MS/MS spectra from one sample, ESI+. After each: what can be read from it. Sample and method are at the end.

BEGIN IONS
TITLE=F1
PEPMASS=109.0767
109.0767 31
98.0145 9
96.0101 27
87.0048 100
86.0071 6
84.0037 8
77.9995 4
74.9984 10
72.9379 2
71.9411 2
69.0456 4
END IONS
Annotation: Tentative composition C6H9N2+. This ion alone may not settle the call. Some main peaks are unassigned, so the spectrum may be mixed. Eluted at 905 s.

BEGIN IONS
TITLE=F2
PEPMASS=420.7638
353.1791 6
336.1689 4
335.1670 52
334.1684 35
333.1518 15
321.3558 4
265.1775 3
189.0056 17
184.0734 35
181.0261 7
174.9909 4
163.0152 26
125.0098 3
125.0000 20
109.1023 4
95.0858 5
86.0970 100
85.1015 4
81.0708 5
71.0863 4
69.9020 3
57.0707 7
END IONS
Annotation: Fragments with one fitting formula: 86.0970 C5H12N+, 81.0708 C6H9+, 57.0707 C4H9+. No confident formula. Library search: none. Eluted at 947 s.

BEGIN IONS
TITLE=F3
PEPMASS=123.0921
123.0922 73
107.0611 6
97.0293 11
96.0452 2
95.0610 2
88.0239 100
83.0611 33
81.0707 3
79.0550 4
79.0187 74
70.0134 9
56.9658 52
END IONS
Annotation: Tentative composition C7H11N2+. The call may need more than this one scan. Some main peaks are unassigned, so the spectrum may be mixed. Eluted at 886 s.

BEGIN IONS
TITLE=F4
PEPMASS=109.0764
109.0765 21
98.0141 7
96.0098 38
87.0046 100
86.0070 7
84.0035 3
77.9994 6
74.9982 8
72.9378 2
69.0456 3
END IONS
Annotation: Tentative composition C6H9N2+. This ion alone may not settle the call. Some main peaks are unassigned, so the spectrum may be mixed. Eluted at 963 s.

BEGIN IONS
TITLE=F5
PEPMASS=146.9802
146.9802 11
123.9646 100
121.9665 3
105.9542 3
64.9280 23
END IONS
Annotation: Likely inorganic or metal-containing ion. (p = 0.65). Eluted at 960 s.

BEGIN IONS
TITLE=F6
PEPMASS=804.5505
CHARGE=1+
622.4900 3
621.4849 20
600.5070 2
599.5037 11
465.2369 4
263.2358 2
184.0733 5
164.9924 2
146.9818 100 C2H5NaO4P+
123.1172 4
121.1015 2
109.1014 4
95.0860 8 C7H11+
93.0704 3
86.0970 37 C5H12N+
81.0705 11 C6H9+
71.0737 3
69.0707 3
67.0550 8 C5H7+
END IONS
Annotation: A weak lead: PC 36:4, C44H80NO8P, [M+Na]+. (p = 0.60). Eluted at 977 s.

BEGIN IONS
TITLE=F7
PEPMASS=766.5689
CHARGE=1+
756.8878 5
707.4939 6
629.4073 4
333.0143 4
313.0223 3
298.7696 4
247.2259 3
242.0066 3
185.0769 5
184.0735 100 C5H15NO4P+
146.9817 53
143.8969 4
109.1018 3
95.0855 4
95.0108 3
92.0786 12
86.0969 45 C5H12N+
85.1017 21 C6H13+
71.0862 31 C5H11+
67.0550 3
57.0707 21 C4H9+
57.0342 14 C3H5O+
END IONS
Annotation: Tentative composition C44H81NO7P+. Class: Glycerophospholipids. (p = 0.79). Eluted at 985 s.

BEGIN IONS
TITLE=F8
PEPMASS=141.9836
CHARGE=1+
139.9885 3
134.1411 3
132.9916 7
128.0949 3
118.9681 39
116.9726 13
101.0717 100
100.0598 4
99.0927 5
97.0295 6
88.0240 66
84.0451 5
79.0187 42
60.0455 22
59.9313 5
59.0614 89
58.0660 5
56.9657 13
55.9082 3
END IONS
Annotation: Fragments with one fitting formula: 79.0187 C5H3O+. No confident formula. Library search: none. Eluted at 900 s.

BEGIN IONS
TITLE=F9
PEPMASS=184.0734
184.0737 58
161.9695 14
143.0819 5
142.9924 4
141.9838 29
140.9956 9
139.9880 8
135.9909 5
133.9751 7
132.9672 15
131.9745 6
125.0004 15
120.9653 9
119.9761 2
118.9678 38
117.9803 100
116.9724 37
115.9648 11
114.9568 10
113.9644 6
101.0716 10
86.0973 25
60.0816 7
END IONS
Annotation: Ion formula C5H15NO4P+; adduct and structure open. Some main peaks are unassigned, so the spectrum may be mixed. Eluted at 915 s.

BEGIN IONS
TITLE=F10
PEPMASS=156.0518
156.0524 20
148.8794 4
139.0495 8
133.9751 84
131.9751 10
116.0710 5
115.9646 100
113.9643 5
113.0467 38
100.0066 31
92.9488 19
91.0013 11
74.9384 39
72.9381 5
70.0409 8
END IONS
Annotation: Tentative composition C4H6N5O2+. The call may need more than this one scan. Some main peaks are unassigned, so the spectrum may be mixed. Eluted at 913 s.

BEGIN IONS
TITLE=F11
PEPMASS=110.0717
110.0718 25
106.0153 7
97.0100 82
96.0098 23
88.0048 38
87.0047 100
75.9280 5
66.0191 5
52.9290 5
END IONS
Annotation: Tentative composition C5H8N3+. The call may need more than this one scan. Some main peaks are unassigned, so the spectrum may be mixed. Eluted at 963 s.

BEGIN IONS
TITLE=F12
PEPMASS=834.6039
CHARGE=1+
651.5322 6
629.5491 3
185.0770 7
184.0739 100
146.9822 36 C2H5NaO4P+
86.0973 23 C5H12N+
60.0816 3
END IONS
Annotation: Tentative composition C46H86NNaO8P+. Class: Glycerophospholipids. (p = 0.63). Eluted at 895 s.

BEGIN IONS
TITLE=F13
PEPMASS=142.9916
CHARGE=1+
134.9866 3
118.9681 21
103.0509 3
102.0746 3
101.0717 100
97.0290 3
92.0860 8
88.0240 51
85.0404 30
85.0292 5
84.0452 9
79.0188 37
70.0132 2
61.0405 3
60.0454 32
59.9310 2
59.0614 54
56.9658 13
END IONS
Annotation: Fragments with one fitting formula: 79.0188 C5H3O+. No confident formula. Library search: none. Eluted at 910 s.

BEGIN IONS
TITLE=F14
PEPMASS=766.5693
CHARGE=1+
185.0762 6
184.0733 100 C5H15NO4P+
146.9815 14
124.9997 3
95.0861 2
86.0970 15 C5H12N+
85.1019 2
81.0704 3
71.0861 2
57.0706 7 C4H9+
END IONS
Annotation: Tentative composition C44H81NO7P+. Class: Glycerophospholipids. (p = 0.79). Eluted at 939 s.

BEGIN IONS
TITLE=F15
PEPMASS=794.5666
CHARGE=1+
766.9620 3
625.5101 3
611.5015 9
589.5112 3
508.5469 2
475.0562 2
439.1985 2
395.7799 2
355.0575 2
184.0733 76
164.9921 3
146.9819 100 C2H5NaO4P+
131.0685 2
124.9999 3
123.1165 3
109.1011 4
103.9893 2
97.1017 3
95.0861 6 C7H11+
86.0971 43 C5H12N+
85.1017 5 C6H13+
83.0862 5 C6H11+
81.0703 5 C6H9+
71.0862 3
67.0548 3
57.0706 4
END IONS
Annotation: Tentative composition C43H82NNaO8P+. (p = 0.67). Eluted at 943 s.

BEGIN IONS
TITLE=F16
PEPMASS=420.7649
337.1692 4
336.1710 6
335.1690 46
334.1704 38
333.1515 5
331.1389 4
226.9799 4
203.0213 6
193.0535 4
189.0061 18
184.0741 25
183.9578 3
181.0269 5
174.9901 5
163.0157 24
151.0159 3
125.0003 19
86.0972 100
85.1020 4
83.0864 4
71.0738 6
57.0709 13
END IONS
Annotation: Fragments with one fitting formula: 86.0972 C5H12N+, 57.0709 C4H9+. No confident formula. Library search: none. Eluted at 913 s.

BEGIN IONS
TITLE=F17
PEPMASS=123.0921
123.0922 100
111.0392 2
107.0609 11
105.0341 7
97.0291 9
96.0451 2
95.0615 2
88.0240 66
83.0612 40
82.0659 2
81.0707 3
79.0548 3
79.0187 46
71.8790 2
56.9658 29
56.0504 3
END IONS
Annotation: Tentative composition C7H11N2+. The call may need more than this one scan. Eluted at 909 s.

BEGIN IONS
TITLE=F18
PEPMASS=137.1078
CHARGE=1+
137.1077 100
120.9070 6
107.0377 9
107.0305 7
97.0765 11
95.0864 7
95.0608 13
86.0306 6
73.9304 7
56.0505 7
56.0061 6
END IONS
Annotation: Likely formula C8H12N2 ([M+H]+, ion C8H13N2+). Eluted at 914 s.

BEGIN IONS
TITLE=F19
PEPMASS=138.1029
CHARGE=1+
138.1030 100 C7H12N3+ (precursor)
132.9735 6
129.8525 4
122.1087 4
115.9778 5
111.0923 5 C6H11N2+ (loss of HCN)
111.0565 4
104.0185 5
98.0603 5
97.0768 22 C5H9N2+ (loss of C2H3N)
97.0095 5
57.0458 8 C2H5N2+ (loss of C5H7N)
56.0505 7 C3H6N+ (loss of C4H6N2)
55.9598 6
55.0553 6 C4H7+ (loss of C3H5N3)
END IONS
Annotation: Tentative composition C7H12N3+. (p = 0.74). Eluted at 926 s.

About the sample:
Organism: Equus caballus
Study design: Plasma from Arabian horses with equine metabolic syndrome (obesity, hyperinsulinemia) and matched controls was profiled by untargeted LC-MS to find metabolic markers. Groups are control, EMS and EMS treated.
Sample metadata: health: equine metabolic syndrome; material: blood plasma; method: dd-MS2 acquisition
Project: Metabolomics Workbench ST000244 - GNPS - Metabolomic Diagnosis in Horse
